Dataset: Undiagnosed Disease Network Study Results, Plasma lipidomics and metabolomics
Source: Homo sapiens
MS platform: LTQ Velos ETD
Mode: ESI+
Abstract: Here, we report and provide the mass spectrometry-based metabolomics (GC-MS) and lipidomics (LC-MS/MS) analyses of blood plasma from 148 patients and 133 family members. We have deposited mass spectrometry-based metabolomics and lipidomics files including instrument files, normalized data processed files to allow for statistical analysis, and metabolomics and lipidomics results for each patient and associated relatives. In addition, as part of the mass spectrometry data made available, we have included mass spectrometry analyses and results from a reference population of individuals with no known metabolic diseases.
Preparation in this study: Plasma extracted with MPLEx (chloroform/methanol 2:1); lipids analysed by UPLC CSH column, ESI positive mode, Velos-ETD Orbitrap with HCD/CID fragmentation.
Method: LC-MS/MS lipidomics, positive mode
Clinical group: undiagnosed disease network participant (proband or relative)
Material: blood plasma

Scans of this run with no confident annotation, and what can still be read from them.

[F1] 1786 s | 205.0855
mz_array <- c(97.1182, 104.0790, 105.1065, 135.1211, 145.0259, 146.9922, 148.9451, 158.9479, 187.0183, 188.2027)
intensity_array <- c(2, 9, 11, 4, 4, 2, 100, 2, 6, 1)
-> Ion formula C12H13O3+; adduct and structure open. This scan alone may not settle the call. Some main peaks are unassigned, so the spectrum may be mixed.

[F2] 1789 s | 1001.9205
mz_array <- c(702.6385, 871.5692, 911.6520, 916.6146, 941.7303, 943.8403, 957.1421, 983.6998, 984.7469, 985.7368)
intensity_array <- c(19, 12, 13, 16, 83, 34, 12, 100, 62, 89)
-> Ion formula probably C63H121N2O6+. This ion alone may not settle the call.

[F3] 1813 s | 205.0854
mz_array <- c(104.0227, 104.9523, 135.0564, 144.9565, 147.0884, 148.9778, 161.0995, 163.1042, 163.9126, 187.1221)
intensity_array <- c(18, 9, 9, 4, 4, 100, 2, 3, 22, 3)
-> Ion formula probably C12H13O3+. This scan alone may not settle the call. Some main peaks are unassigned, so the spectrum may be mixed.
